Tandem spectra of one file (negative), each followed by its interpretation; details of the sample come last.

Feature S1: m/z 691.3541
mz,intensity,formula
293.2121,100,C18H29O3-
415.1453,26,C15H27O13-
397.1347,24,C15H25O12-
59.0138,15,C2H3O2-
71.0138,14,C3H3O2-
89.0244,10,C3H5O3-
101.0244,9,C4H5O3-
294.2155,8,
195.1388,7,C12H19O2-
113.0244,5,C5H5O3-
223.1337,5,C13H19O3-
275.2016,5,C18H27O2-
Assignment: Tentative composition C33H55O15-. (p = 0.80). Collision energy 27.5.

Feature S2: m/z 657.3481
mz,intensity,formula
211.1337,100,C12H19O3-
209.1181,79,C12H17O3-
657.3479,46,precursor
639.3380,15,C33H51O12- (H2O lost)
233.1546,12,C15H21O2-
227.1290,11,C12H19O4-
253.0927,10,C9H17O8-
61.9883,9,
59.0137,9,C2H3O2-
403.2478,8,
171.1023,8,C9H15O3-
71.0138,7,C3H3O2-
101.0244,6,C4H5O3-
212.1369,6,
83.0500,5,C5H7O-
183.1388,5,C11H19O2-
447.2231,5,C21H35O10-
210.1213,5,
89.0243,5,C3H5O3-
249.1497,5,C15H21O3-
Assignment: Ion C33H53O13-, likely [M-H]- of C33H54O13; structure open. (p = 0.71). Collision energy 27.5.

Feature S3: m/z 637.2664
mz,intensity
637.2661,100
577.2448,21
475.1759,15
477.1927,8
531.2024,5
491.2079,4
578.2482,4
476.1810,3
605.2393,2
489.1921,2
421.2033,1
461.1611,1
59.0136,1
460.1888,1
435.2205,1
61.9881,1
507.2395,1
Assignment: Precursor loses C2H4O2 to 577.2448, C6H10O4 to 491.2079. Low-mass fragments fit 59.0136 C2H3O2-. Collision energy 27.5.

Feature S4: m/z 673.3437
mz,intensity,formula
209.1181,100,C12H17O3-
227.1287,14,C12H19O4-
210.1215,6,
253.0927,5,C9H17O8-
83.0502,4,C5H7O-
Assignment: Probably MGDG 24:4;O4, C33H54O14, as [M-H]-. (p = 0.75). Collision energy 27.5.

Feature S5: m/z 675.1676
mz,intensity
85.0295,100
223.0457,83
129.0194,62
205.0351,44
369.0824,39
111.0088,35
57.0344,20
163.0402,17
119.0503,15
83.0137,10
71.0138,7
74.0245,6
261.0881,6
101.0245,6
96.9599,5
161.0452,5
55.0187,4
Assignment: Low-mass fragments fit 129.0194 C5H5O4-, 111.0088 C5H3O3-, 101.0245 C4H5O3-, 85.0295 C4H5O2-, 83.0137 C4H3O2-, 74.0245 C2H4NO2-, 71.0138 C3H3O2-, 57.0344 C3H5O-. Collision energy 27.5.

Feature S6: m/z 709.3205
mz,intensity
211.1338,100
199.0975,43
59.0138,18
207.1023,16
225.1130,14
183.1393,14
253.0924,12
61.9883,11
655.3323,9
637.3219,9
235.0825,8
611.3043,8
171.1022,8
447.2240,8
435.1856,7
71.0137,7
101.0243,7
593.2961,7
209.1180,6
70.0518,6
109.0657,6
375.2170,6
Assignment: Low-mass fragments fit 109.0657 C7H9O-, 101.0243 C4H5O3-, 71.0137 C3H3O2-, 59.0138 C2H3O2-. Collision energy 27.5.

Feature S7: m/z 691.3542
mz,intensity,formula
293.2120,100,C18H29O3-
415.1453,26,C15H27O13-
397.1347,24,C15H25O12-
59.0138,16,C2H3O2-
71.0138,13,C3H3O2-
89.0244,11,C3H5O3-
294.2153,9,
101.0244,9,C4H5O3-
195.1388,8,C12H19O2-
223.1339,6,C13H19O3-
113.0244,5,C5H5O3-
Assignment: Tentative composition C33H55O15-. (p = 0.80). Collision energy 27.5.

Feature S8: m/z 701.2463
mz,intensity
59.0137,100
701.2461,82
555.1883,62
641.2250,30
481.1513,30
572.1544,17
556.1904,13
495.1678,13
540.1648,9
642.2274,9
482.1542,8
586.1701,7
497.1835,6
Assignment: Precursor loses C2H4O2 to 641.2250, C6H10O4 to 555.1883. Low-mass fragments fit 59.0137 C2H3O2-. Collision energy 27.5.

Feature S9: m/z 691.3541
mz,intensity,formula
659.3278,100,C32H51O14- (CH4O lost)
169.1233,68,C10H17O2-
209.1181,52,C12H17O3-
660.3307,16,
71.0138,14,C3H3O2-
151.1127,14,C10H15O-
691.3544,12,precursor
293.2120,10,C18H29O3-
59.0138,9,C2H3O2-
213.1131,7,C11H17O4-
101.0243,7,C4H5O3-
211.1342,7,C12H19O3-
97.0659,5,C6H9O-
89.0246,5,C3H5O3-
227.1283,4,
253.0924,4,C9H17O8-
83.0503,4,C5H7O-
Assignment: Tentatively the lipid MGDG 24:3;O5 (C33H56O15, [M-H]-). (p = 0.56). Collision energy 27.5.

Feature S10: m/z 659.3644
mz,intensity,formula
211.1338,100,C12H19O3-
447.2235,11,C21H35O10-
96.9602,10,
253.0928,6,C9H17O8-
183.1388,6,C11H19O2-
212.1371,6,
641.3547,6,C33H53O12- (H2O lost)
61.9883,5,
Assignment: Ion C33H55O13-, likely [M-H]- of C33H56O13; structure open. (p = 0.86). Collision energy 27.5.

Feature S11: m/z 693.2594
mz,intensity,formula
693.2615,100,precursor
113.0245,34,C5H5O3-
71.0138,31,C3H3O2-
281.0877,31,C10H17O9-
59.0138,30,C2H3O2-
513.1977,30,C24H33O12- (C6H12O6 lost)
85.0294,25,C4H5O2-
469.2074,20,C23H33O10-
161.1337,15,C12H17-
205.1232,13,C13H17O2-
89.0245,11,C3H5O3-
675.2637,9,
187.1126,9,C13H15O-
87.0087,7,C3H3O3-
95.0138,6,C5H3O2-
263.0778,6,C10H15O8-
101.0244,5,C4H5O3-
295.1090,4,
249.0615,4,C9H13O8-
285.0402,4,C15H9O6-
511.1941,4,
661.2446,4,
Assignment: Tentative composition C30H45O18-. (p = 0.63). Collision energy 27.5.

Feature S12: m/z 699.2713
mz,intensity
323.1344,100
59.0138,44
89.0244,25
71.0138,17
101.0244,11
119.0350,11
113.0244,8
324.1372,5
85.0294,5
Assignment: Tentative formulas, best first: C29H47O19- 0.84; C40H44O9P- 0.14. If C29H47O19-: main product ions: 323.1344 C13H23O9-, 119.0350 C4H7O4-, 113.0244 C5H5O3-, 101.0244 C4H5O3-, 89.0244 C3H5O3-, 85.0294 C4H5O2-, 71.0138 C3H3O2-, 59.0138 C2H3O2-. Collision energy 27.5.

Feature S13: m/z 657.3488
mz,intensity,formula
211.1337,100,C12H19O3-
209.1181,100,C12H17O3-
227.1287,16,C12H19O4-
253.0927,9,C9H17O8-
183.1390,7,C11H19O2-
212.1372,5,
210.1216,5,
61.9883,5,
447.2235,4,C21H35O10-
Assignment: Ion C33H53O13-, likely [M-H]- of C33H54O13; structure open. (p = 0.73). Collision energy 27.5.

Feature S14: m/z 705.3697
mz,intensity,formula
209.1181,100,C12H17O3-
227.1286,15,C12H19O4-
210.1214,6,
253.0927,5,C9H17O8-
59.0137,4,C2H3O2-
Assignment: Tentative composition C34H57O15-. (p = 0.51). Collision energy 27.5.

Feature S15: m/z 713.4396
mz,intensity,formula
477.2256,100,C22H38O9P-
78.9590,33,O3P-
713.4410,30,precursor
253.2173,25,C16H29O2-
255.2331,24,C16H31O2-
197.1183,23,C11H17O3-
110.9853,22,CH4O4P-
289.1811,20,C18H25O3-
167.0113,15,C4H8O5P-
309.2066,14,C18H29O4-
61.9883,13,
478.2286,13,
291.1964,7,C18H27O3-
111.0814,7,C7H11O-
211.1333,5,
Assignment: Tentative composition C38H66O10P-. Class: Glycerophospholipids. (p = 0.76). Collision energy 27.5.

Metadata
Source given for the study: Robinia pseudoacacia
Instrument: Q Exactive
Study: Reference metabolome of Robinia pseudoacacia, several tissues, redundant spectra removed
